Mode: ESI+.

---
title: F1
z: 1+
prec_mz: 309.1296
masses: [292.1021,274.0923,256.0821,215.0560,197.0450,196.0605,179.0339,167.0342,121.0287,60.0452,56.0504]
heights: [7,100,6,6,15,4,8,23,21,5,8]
Ion formula probably C11H21N2O8+. Eluted at 10.2 min.
Peaks:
  292.1021 C11H18NO8+
  274.0923 C11H16NO7+
  256.0821 C11H14NO6+
  215.0560 C9H11O6+
  197.0450 C9H9O5+
  196.0605 C9H10NO4+
  179.0339 C9H7O4+
  167.0342 C8H7O4+
  121.0287 C7H5O2+
  60.0452 C2H6NO+
  56.0504 C3H6N+

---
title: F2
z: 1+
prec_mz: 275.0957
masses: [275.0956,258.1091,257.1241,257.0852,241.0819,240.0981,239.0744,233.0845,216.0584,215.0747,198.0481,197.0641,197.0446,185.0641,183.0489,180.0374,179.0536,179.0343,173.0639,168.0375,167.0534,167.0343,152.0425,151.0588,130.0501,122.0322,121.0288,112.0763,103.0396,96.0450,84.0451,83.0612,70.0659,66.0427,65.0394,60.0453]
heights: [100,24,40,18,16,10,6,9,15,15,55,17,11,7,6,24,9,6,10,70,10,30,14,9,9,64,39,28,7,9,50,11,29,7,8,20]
Mass differences fit H2O to 257.0852, C2H2O to 233.0845, C2H4O2 to 215.0747. Fragments with one fitting formula: 103.0396 C4H7O3+, 96.0450 C5H6NO+, 84.0451 C4H6NO+, 83.0612 C4H7N2+, 70.0659 C4H8N+, 65.0394 C5H5+, 60.0453 C2H6NO+. Eluted at 10.2 min.

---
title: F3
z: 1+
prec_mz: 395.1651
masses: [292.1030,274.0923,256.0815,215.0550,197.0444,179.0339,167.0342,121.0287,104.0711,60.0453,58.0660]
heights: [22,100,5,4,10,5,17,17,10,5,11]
Fragments with one fitting formula: 104.0711 C4H10NO2+, 58.0660 C3H8N+. Eluted at 10.3 min.

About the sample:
Sample origin: Homo sapiens
Mass spectrometer: Thermo Q Exactive HF hybrid Orbitrap
Clinical group: peanut allergic
Time: infancy
Material: feces
Run details: chromatography: HILIC; SeQuant ZIC-pHILIC (150 x 2.1 mm,5um); allergic infant: Allergic infant
Dataset: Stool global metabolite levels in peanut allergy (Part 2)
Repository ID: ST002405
